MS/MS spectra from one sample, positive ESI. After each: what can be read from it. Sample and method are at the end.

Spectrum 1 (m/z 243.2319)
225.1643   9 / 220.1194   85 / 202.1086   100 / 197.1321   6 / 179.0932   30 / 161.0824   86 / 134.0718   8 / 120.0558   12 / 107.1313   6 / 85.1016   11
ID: Ion formula C15H31O2+; adduct and structure open. This scan alone may not settle the call. Much of the strong signal is not assigned to this ion. Observed at 11.0 min.

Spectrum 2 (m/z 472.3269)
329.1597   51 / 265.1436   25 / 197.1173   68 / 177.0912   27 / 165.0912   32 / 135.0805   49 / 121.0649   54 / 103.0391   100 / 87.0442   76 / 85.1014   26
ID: Tentatively CCCCCCCCCc1ccc(OCCOCCOCCOCCOCC(=O)O)cc1 or a related isomer (C25H42O7, [M+NH4]+). (p = 0.52). Observed at 10.7 min.
Candidates for C25H42O7 [M+NH4]+, with the chance of each: CCCCCCCCCc1ccc(OCCOCCOCCOCCOCC(=O)O)cc1 (0.21) | CCC(C)CCC(CC)c1ccc(OCCOCCOCCOCCOCC(=O)O)cc1 (0.09) | CCCCCCC(C)(C)c1ccc(OCCOCCOCCOCCOCC(=O)O)cc1 (in silico) (0.05) | something else (0.65)
Fragment ions: 329.1597: C16H25O7+ | 197.1173: C11H17O3+ | 177.0912: C11H13O2+ | 165.0912: C10H13O2+ | 135.0805: C9H11O+ | 121.0649: C8H9O+ | 103.0391: C4H7O3+ | 87.0442: C4H7O2+ | 85.1014: C6H13+

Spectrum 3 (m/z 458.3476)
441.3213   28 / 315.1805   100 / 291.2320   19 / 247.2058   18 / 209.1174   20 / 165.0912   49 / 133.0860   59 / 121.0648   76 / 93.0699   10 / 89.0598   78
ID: Tentatively CCCCCCCCCc1ccc(OCCOCCOCCOCCOCCO)cc1 or a related isomer (C25H44O6, [M+NH4]+). (p = 0.51). Observed at 10.7 min.
Candidates for C25H44O6 [M+NH4]+, with the chance of each: CCCCCCC(C)(C)c1ccc(OCCOCCOCCOCCOCCO)cc1 (0.28) | CCCCCCCCCc1ccc(OCCOCCOCCOCCOCCO)cc1 (0.14) | something else (0.58)
Fragment ions: 441.3213: C25H45O6+ loss of NH3 | 315.1805: C16H27O6+ | 247.2058: C17H27O+ | 209.1174: C12H17O3+ | 165.0912: C10H13O2+ | 121.0648: C8H9O+ | 93.0699: C7H9+

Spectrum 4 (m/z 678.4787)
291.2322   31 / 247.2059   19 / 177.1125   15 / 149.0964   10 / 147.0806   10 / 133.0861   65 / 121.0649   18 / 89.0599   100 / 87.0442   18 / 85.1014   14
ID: Tentatively CCCCCCCCCc1ccc(OCCOCCOCCOCCOCCOCCOCCOCCOCCOCCO)cc1 or a related isomer (C35H64O11, [M+NH4]+). (p = 0.52). Observed at 10.7 min.
Candidates for C35H64O11 [M+NH4]+, with the chance of each: CCCCCCCCCc1ccc(OCCOCCOCCOCCOCCOCCOCCOCCOCCOCCO)cc1 (0.18) | CCCCCCC(C)(C)c1ccc(OCCOCCOCCOCCOCCOCCOCCOCCOCCOCCO)cc1 (0.14) | CC(C)CC(C)CC(C)c1ccc(OCCOCCOCCOCCOCCOCCOCCOCCOCCOCCO)cc1 (0.06) | something else (0.62)
Fragment ions: 291.2322: C19H31O2+ | 247.2059: C17H27O+ | 177.1125: C8H17O4+ | 149.0964: C10H13O+ | 147.0806: C10H11O+ | 133.0861: C6H13O3+ | 121.0649: C8H9O+ | 89.0599: C4H9O2+ | 87.0442: C4H7O2+ | 85.1014: C6H13+

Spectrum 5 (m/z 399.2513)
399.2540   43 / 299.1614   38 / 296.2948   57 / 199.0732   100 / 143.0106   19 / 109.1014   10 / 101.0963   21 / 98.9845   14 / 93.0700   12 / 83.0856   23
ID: Likely Tri(butoxyethyl)phosphate, CCCCOCCOP(=O)(OCCOCCCC)OCCOCCCC (C18H39O7P, [M+H]+). (p = 0.88). Observed at 10.6 min.
Candidates for C18H39O7P [M+H]+, with the chance of each: Tri(butoxyethyl)phosphate, CCCCOCCOP(=O)(OCCOCCCC)OCCOCCCC (0.88) | something else (0.12)
Fragment ions: 399.2540: C18H40O7P+ precursor | 299.1614: C12H28O6P+ | 199.0732: C6H16O5P+ | 143.0106: C2H8O5P+ | 109.1014: C8H13+ | 101.0963: C6H13O+ | 98.9845: H4O4P+ | 93.0700: C7H9+ | 83.0856: C6H11+

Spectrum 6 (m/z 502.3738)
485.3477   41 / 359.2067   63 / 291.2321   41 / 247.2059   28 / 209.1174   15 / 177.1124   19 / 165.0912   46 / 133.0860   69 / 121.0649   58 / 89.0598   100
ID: Tentatively CCCCCCCCCc1ccc(OCCOCCOCCOCCOCCOCCO)cc1 or a related isomer (C27H48O7, [M+NH4]+). (p = 0.51). Observed at 10.7 min.
Candidates for C27H48O7 [M+NH4]+, with the chance of each: CCCCCCC(C)(C)c1ccc(OCCOCCOCCOCCOCCOCCO)cc1 (0.21) | CCCCCCCCCc1ccc(OCCOCCOCCOCCOCCOCCO)cc1 (0.14) | something else (0.65)
Fragment ions: 485.3477: C27H49O7+ loss of NH3 | 359.2067: C18H31O7+ | 247.2059: C17H27O+ | 209.1174: C12H17O3+ | 165.0912: C10H13O2+ | 121.0649: C8H9O+

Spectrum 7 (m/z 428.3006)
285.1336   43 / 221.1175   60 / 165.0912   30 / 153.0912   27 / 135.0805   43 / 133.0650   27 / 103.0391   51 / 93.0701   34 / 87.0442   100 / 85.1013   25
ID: Tentatively 2-[2-[2-[2-(4-nonylphenoxy)ethoxy]ethoxy]ethoxy]acetic acid, CCCCCCCCCc1ccc(OCCOCCOCCOCC(=O)O)cc1 or a related isomer (C23H38O6, [M+NH4]+). (p = 0.51). Observed at 10.8 min.
Candidates for C23H38O6 [M+NH4]+, with the chance of each: 2-[2-[2-[2-(4-nonylphenoxy)ethoxy]ethoxy]ethoxy]acetic acid, CCCCCCCCCc1ccc(OCCOCCOCCOCC(=O)O)cc1 (0.13) | CCC(C)CCC(CC)c1ccc(OCCOCCOCCOCC(=O)O)cc1 (0.04) | something else (0.83)
Fragment ions: 285.1336: C14H21O6+ | 221.1175: C13H17O3+ | 165.0912: C10H13O2+ | 153.0912: C9H13O2+ | 135.0805: C9H11O+ | 133.0650: C9H9O+ | 103.0391: C4H7O3+ | 93.0701: C7H9+ | 87.0442: C4H7O2+ | 85.1013: C6H13+

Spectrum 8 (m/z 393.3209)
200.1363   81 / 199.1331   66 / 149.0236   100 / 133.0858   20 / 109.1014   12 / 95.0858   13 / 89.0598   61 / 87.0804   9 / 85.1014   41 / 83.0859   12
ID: C21H45O6+; most likely C21H44O6 as [M+H]+. No structure assigned. (p = 0.93). Observed at 10.7 min.
Fragment ions: 199.1331: C11H19O3+ | 109.1014: C8H13+ | 95.0858: C7H11+ | 87.0804: C5H11O+ | 85.1014: C6H13+ | 83.0859: C6H11+

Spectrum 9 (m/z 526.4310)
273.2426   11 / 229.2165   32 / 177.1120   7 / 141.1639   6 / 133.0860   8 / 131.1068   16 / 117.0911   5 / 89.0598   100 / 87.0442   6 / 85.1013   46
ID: Tentatively CCCCCCCCCCOCCOCCOCCOCCOCCOCCOCCOC(C)C or a related isomer (C27H56O8, [M+NH4]+). (p = 0.50). Observed at 11.0 min.
Candidates for C27H56O8 [M+NH4]+, with the chance of each: CCCCCCCCCCOCCOCCOCCOCCOCCOCCOCCOC(C)C (0.13) | something else (0.87)
Fragment ions: 273.2426: C16H33O3+ | 229.2165: C14H29O2+ | 141.1639: C10H21+ | 131.1068: C7H15O2+ | 117.0911: C6H13O2+ | 87.0442: C4H7O2+ | 85.1013: C6H13+

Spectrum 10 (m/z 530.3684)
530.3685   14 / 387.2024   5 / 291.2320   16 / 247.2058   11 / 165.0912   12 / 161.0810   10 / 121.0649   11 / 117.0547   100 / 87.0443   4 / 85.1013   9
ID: Tentatively CCCCCCCCCc1ccc(OCCOCCOCCOCCOCCOCC(=O)OC)cc1 or a related isomer (C28H48O8, [M+NH4]+). (p = 0.52). Observed at 11.0 min.
Candidates for C28H48O8 [M+NH4]+, with the chance of each: CCCCCCCCCc1ccc(OCCOCCOCCOCCOCCOCC(=O)OC)cc1 (0.27) | CCCCCCC(C)(C)c1ccc(OCCOCCOCCOCCOCCOCC(=O)OC)cc1 (in silico) (0.09) | something else (0.64)
Fragment ions: 530.3685: C28H52NO8+ precursor | 387.2024: C19H31O8+ | 291.2320: C19H31O2+ | 247.2058: C17H27O+ | 165.0912: C10H13O2+ | 161.0810: C7H13O4+ | 121.0649: C8H9O+ | 117.0547: C5H9O3+ | 87.0443: C4H7O2+ | 85.1013: C6H13+

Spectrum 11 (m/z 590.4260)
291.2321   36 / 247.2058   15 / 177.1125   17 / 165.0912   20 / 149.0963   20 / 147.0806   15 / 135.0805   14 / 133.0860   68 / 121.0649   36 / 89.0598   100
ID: Tentatively CCCCCCCCCc1ccc(OCCOCCOCCOCCOCCOCCOCCOCCO)cc1 or a related isomer (C31H56O9, [M+NH4]+). (p = 0.52). Observed at 10.8 min.
Candidates for C31H56O9 [M+NH4]+, with the chance of each: CCCCCCCCCc1ccc(OCCOCCOCCOCCOCCOCCOCCOCCO)cc1 (0.30) | CCCCCCC(C)(C)c1ccc(OCCOCCOCCOCCOCCOCCOCCOCCO)cc1 (0.20) | something else (0.50)
Fragment ions: 291.2321: C19H31O2+ | 247.2058: C17H27O+ | 165.0912: C10H13O2+ | 149.0963: C10H13O+ | 147.0806: C10H11O+ | 135.0805: C9H11O+ | 121.0649: C8H9O+

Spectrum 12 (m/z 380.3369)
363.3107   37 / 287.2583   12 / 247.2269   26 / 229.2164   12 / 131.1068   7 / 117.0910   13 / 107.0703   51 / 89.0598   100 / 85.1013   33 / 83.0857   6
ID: Likely 3,6,9,12-Tetraoxatetracosan-1-ol, CCCCCCCCCCCCOCCOCCOCCOCCO or a close isomer (C20H42O5, [M+NH4]+). (p = 0.89). Observed at 10.9 min.
Candidates for C20H42O5 [M+NH4]+, with the chance of each: 3,6,9,12-Tetraoxatetracosan-1-ol, CCCCCCCCCCCCOCCOCCOCCOCCO (0.32) | CCCCCCCCCCOCCOCCOCC(C)OCC(C)O (in silico) (0.07) | something else (0.61)
Fragment ions: 363.3107: C20H43O5+ loss of NH3 | 287.2583: C17H35O3+ loss of C3H11NO2 | 247.2269: C14H31O3+ | 131.1068: C7H15O2+ | 117.0910: C6H13O2+ | 107.0703: C4H11O3+ | 85.1013: C6H13+ | 83.0857: C6H11+

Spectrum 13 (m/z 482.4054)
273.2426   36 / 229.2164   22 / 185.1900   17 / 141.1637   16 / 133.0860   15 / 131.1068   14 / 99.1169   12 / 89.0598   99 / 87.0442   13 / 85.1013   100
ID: Tentatively CCCCCCCCCCCCCOCCOCCOCCOCCOCCOCCO or a related isomer (C25H52O7, [M+NH4]+). (p = 0.51). Observed at 11.0 min.
Fragment ions: 229.2164: C14H29O2+ | 185.1900: C12H25O+ | 141.1637: C10H21+ | 131.1068: C7H15O2+ | 99.1169: C7H15+ | 87.0442: C4H7O2+ | 85.1013: C6H13+

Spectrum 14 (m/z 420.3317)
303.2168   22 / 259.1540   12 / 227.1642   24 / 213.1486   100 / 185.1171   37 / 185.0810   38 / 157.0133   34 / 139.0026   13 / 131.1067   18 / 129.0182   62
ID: Tentatively Bis(2-butoxyethyl) decanedioate, CCCCOCCOC(=O)CCCCCCCCC(=O)OCCOCCCC or a related isomer (C22H42O6, [M+NH4]+). This scan alone may not settle the call. (p = 0.51). Observed at 10.8 min.
Fragment ions: 303.2168: C16H31O5+ | 227.1642: C13H23O3+ | 213.1486: C12H21O3+ | 185.1171: C10H17O3+ | 185.0810: C9H13O4+ | 131.1067: C7H15O2+ | 129.0182: C5H5O4+

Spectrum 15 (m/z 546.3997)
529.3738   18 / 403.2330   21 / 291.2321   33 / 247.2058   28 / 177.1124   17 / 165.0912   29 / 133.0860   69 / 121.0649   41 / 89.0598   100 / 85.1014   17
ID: Tentatively CCCCCCCCCc1ccc(OCCOCCOCCOCCOCCOCCOCCO)cc1 or a related isomer (C29H52O8, [M+NH4]+). (p = 0.52). Observed at 10.7 min.
Candidates for C29H52O8 [M+NH4]+, with the chance of each: CCCCCCCCCc1ccc(OCCOCCOCCOCCOCCOCCOCCO)cc1 (0.22) | CCCCCCC(C)(C)c1ccc(OCCOCCOCCOCCOCCOCCOCCO)cc1 (0.18) | something else (0.60)
Fragment ions: 529.3738: C29H53O8+ loss of NH3 | 403.2330: C20H35O8+ | 291.2321: C19H31O2+ | 247.2058: C17H27O+ | 165.0912: C10H13O2+ | 121.0649: C8H9O+ | 85.1014: C6H13+

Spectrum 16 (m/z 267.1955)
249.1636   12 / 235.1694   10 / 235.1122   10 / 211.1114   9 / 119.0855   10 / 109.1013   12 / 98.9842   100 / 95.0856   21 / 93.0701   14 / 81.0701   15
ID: Ion formula C16H27O3+; adduct and structure open. Observed at 10.7 min.

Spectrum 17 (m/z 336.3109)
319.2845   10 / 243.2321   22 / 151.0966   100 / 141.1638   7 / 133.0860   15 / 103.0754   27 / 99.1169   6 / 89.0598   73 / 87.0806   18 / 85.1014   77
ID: Tentatively Triethylene Glycol Monododecyl Ether, CCCCCCCCCCCCOCCOCCOCCO or a related isomer (C18H38O4, [M+NH4]+). (p = 0.70). Observed at 10.9 min.
Fragment ions: 319.2845: C18H39O4+ loss of NH3 | 243.2321: C15H31O2+ loss of C3H11NO2 | 151.0966: C6H15O4+ | 141.1638: C10H21+ | 103.0754: C5H11O2+ | 99.1169: C7H15+ | 87.0806: C5H11O+ | 85.1014: C6H13+

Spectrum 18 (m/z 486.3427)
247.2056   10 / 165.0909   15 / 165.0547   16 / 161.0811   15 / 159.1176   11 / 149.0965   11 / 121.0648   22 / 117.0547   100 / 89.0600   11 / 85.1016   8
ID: Tentatively CCCCCCCCCc1ccc(OCCOCCOCCOCCOCC(=O)OC)cc1 or a related isomer (C26H44O7, [M+NH4]+). (p = 0.51). Observed at 11.0 min.
Fragment ions: 247.2056: C17H27O+ | 165.0909: C10H13O2+ | 165.0547: C9H9O3+ | 161.0811: C7H13O4+ | 159.1176: C12H15+ | 149.0965: C10H13O+ | 121.0648: C8H9O+ | 117.0547: C5H9O3+ | 85.1016: C6H13+

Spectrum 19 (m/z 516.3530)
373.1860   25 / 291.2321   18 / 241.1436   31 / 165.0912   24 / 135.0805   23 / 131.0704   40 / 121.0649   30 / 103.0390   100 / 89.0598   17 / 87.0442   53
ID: Tentatively CCCCCCCCCc1ccc(OCCOCCOCCOCCOCCOCC(=O)O)cc1 or a related isomer (C27H46O8, [M+NH4]+). (p = 0.52). Observed at 10.7 min.
Candidates for C27H46O8 [M+NH4]+, with the chance of each: CCCCCCCCCc1ccc(OCCOCCOCCOCCOCCOCC(=O)O)cc1 (0.42) | CCC(C)CCC(CC)c1ccc(OCCOCCOCCOCCOCCOCC(=O)O)cc1 (0.08) | something else (0.50)
Fragment ions: 373.1860: C18H29O8+ | 291.2321: C19H31O2+ | 241.1436: C13H21O4+ | 165.0912: C10H13O2+ | 135.0805: C9H11O+ | 131.0704: C6H11O3+ | 121.0649: C8H9O+ | 103.0390: C4H7O3+ | 87.0442: C4H7O2+

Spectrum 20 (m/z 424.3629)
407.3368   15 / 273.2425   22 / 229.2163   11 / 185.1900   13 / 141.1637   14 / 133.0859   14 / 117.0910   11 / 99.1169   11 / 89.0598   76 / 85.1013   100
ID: Likely Laureth-5, CCCCCCCCCCCCOCCOCCOCCOCCOCCO or a close isomer (C22H46O6, [M+NH4]+). (p = 0.71). Observed at 10.8 min.
Fragment ions: 407.3368: C22H47O6+ loss of NH3 | 229.2163: C14H29O2+ | 185.1900: C12H25O+ | 141.1637: C10H21+ | 117.0910: C6H13O2+ | 99.1169: C7H15+ | 85.1013: C6H13+

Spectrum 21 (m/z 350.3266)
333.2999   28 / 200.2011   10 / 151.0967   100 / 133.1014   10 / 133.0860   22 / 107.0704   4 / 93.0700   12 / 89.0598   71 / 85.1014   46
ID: Tentatively 2-[2-(2-tridecoxyethoxy)ethoxy]ethanol, CCCCCCCCCCCCCOCCOCCOCCO or a related isomer (C19H40O4, [M+NH4]+). (p = 0.56). Observed at 11.0 min.
Candidates for C19H40O4 [M+NH4]+, with the chance of each: 2-[2-(2-tridecoxyethoxy)ethoxy]ethanol, CCCCCCCCCCCCCOCCOCCOCCO (0.56) | something else (0.44)
Fragment ions: 333.2999: C19H41O4+ loss of NH3 | 151.0967: C6H15O4+ | 133.1014: C10H13+ | 107.0704: C4H11O3+ | 93.0700: C7H9+ | 85.1014: C6H13+

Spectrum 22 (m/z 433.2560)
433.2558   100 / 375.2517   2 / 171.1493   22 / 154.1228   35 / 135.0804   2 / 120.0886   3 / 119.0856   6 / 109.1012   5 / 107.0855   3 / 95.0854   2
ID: Best ion formula, uncertain: C23H38NaO6+. This ion alone may not settle the call. Observed at 10.8 min.

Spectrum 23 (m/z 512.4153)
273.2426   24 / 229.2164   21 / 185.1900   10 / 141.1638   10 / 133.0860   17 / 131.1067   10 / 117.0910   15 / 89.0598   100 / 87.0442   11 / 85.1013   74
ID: Tentatively Dodecylheptaglycol, CCCCCCCCCCCCOCCOCCOCCOCCOCCOCCOCCO or a related isomer (C26H54O8, [M+NH4]+). Likely class: Organooxygen compounds. (p = 0.51). Observed at 10.8 min.
Fragment ions: 273.2426: C16H33O3+ | 229.2164: C14H29O2+ | 185.1900: C12H25O+ | 141.1638: C10H21+ | 133.0860: C6H13O3+ | 131.1067: C7H15O2+ | 117.0910: C6H13O2+ | 89.0598: C4H9O2+ | 87.0442: C4H7O2+ | 85.1013: C6H13+

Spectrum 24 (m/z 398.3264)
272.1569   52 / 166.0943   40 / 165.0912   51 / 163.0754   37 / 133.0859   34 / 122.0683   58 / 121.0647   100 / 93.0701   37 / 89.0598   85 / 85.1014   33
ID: Best ion formula, uncertain: C23H44NO4+. This scan alone may not settle the call. (p = 0.82). Observed at 10.8 min.
Fragment ions: 165.0912: C10H13O2+ | 163.0754: C10H11O2+ | 121.0647: C8H9O+ | 93.0701: C7H9+ | 85.1014: C6H13+

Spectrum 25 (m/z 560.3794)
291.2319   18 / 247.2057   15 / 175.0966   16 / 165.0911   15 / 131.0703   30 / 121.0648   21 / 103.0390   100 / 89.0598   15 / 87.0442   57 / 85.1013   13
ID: Tentatively CCCCCCCCCc1ccc(OCCOCCOCCOCCOCCOCCOCC(=O)O)cc1 or a related isomer (C29H50O9, [M+NH4]+). (p = 0.52). Observed at 10.7 min.
Candidates for C29H50O9 [M+NH4]+, with the chance of each: CCCCCCCCCc1ccc(OCCOCCOCCOCCOCCOCCOCC(=O)O)cc1 (0.36) | CCC(C)CCC(CC)c1ccc(OCCOCCOCCOCCOCCOCCOCC(=O)O)cc1 (0.08) | something else (0.56)
Fragment ions: 291.2319: C19H31O2+ | 247.2057: C17H27O+ | 175.0966: C8H15O4+ | 165.0911: C10H13O2+ | 131.0703: C6H11O3+ | 121.0648: C8H9O+ | 103.0390: C4H7O3+ | 89.0598: C4H9O2+ | 87.0442: C4H7O2+ | 85.1013: C6H13+

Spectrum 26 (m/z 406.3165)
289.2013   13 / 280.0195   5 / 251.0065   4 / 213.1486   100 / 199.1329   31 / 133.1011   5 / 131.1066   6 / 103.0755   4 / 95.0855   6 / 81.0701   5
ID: C21H44NO6+; most likely C21H40O6 as [M+NH4]+. No structure assigned. (p = 0.72). Observed at 10.6 min.
Fragment ions: 289.2013: C15H29O5+ | 213.1486: C12H21O3+ | 199.1329: C11H19O3+ | 133.1011: C10H13+ | 131.1066: C7H15O2+ | 103.0755: C5H11O2+ | 95.0855: C7H11+ | 81.0701: C6H9+

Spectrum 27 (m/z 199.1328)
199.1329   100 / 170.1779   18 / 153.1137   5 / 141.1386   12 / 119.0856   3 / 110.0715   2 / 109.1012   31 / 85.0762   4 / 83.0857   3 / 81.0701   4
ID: Best ion formula, uncertain: C11H19O3+. May be an in-source fragment. Observed at 11.1 min.

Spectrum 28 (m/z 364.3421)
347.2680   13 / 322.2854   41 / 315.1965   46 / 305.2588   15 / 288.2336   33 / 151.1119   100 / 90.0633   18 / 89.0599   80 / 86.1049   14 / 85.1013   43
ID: C20H46NO4+; most likely C20H42O4 as [M+NH4]+. No structure assigned. Likely class: Organooxygen compounds. This scan alone may not settle the call. (p = 0.86). Observed at 11.0 min.
Candidates for C20H42O4 [M+NH4]+, with the chance of each: 2-[2-(2-tetradecoxyethoxy)ethoxy]ethanol, CCCCCCCCCCCCCCOCCOCCOCCO (0.42) | something else (0.58)
Fragment ions: 151.1119: C10H15O+ | 85.1013: C6H13+

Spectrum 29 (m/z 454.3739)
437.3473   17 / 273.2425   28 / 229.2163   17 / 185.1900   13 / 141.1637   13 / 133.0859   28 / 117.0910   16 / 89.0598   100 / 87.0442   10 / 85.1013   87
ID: Tentatively CCCCCCCCCCCOCCOCCOCCOCCOCCOCCO or a related isomer (C23H48O7, [M+NH4]+). (p = 0.51). Observed at 10.6 min.
Fragment ions: 437.3473: C23H49O7+ loss of NH3 | 229.2163: C14H29O2+ | 185.1900: C12H25O+ | 141.1637: C10H21+ | 133.0859: C6H13O3+ | 117.0910: C6H13O2+ | 89.0598: C4H9O2+ | 87.0442: C4H7O2+ | 85.1013: C6H13+

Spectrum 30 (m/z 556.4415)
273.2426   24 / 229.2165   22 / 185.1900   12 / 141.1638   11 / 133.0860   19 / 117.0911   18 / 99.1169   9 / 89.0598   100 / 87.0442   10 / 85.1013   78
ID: Tentatively Octaethylene glycol monododecyl ether, CCCCCCCCCCCCOCCOCCOCCOCCOCCOCCOCCOCCO or a related isomer (C28H58O9, [M+NH4]+). (p = 0.51). Observed at 10.8 min.
Fragment ions: 273.2426: C16H33O3+ | 229.2165: C14H29O2+ | 185.1900: C12H25O+ | 141.1638: C10H21+ | 133.0860: C6H13O3+ | 117.0911: C6H13O2+ | 99.1169: C7H15+ | 89.0598: C4H9O2+ | 87.0442: C4H7O2+ | 85.1013: C6H13+

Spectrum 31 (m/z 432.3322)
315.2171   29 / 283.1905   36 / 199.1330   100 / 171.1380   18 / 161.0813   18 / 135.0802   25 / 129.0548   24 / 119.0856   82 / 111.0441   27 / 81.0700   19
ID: C23H46NO6+; most likely C23H42O6 as [M+NH4]+. No structure assigned. This scan alone may not settle the call. (p = 0.80). Observed at 11.0 min.
Fragment ions: 315.2171: C17H31O5+ | 199.1330: C11H19O3+ | 171.1380: C10H19O2+ | 161.0813: C7H13O4+ | 135.0802: C9H11O+ | 129.0548: C6H9O3+ | 119.0856: C9H11+ | 111.0441: C6H7O2+ | 81.0700: C6H9+

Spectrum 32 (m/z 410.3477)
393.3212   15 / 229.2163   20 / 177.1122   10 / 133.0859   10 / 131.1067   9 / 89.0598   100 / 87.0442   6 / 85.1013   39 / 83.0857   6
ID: Tentatively 2-[2-[2-[2-(2-undecoxyethoxy)ethoxy]ethoxy]ethoxy]ethanol, CCCCCCCCCCCOCCOCCOCCOCCOCCO or a related isomer (C21H44O6, [M+NH4]+). (p = 0.51). Observed at 10.6 min.
Fragment ions: 393.3212: C21H45O6+ loss of NH3 | 131.1067: C7H15O2+ | 87.0442: C4H7O2+ | 85.1013: C6H13+ | 83.0857: C6H11+

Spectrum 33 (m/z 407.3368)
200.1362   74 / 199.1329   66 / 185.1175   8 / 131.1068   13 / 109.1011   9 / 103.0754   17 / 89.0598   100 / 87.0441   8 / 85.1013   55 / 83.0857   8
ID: Tentatively Laureth-5, CCCCCCCCCCCCOCCOCCOCCOCCOCCO or a related isomer (C22H46O6, [M+H]+). (p = 0.55). Observed at 10.9 min.
Fragment ions: 199.1329: C11H19O3+ | 185.1175: C10H17O3+ | 131.1068: C7H15O2+ | 109.1011: C8H13+ | 103.0754: C5H11O2+ | 87.0441: C4H7O2+ | 85.1013: C6H13+ | 83.0857: C6H11+

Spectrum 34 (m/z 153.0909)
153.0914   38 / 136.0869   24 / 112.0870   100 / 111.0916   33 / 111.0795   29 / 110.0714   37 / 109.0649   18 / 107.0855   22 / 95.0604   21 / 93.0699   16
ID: Best ion formula, uncertain: C9H13O2+. Observed at 10.9 min.

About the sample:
Source given for the study: environmental samples
MS platform: Q Exactive
Material: reef water dissolved organic matter
Setting: coral reef
Project: Moorea2021 Diel PearlJam Recharge
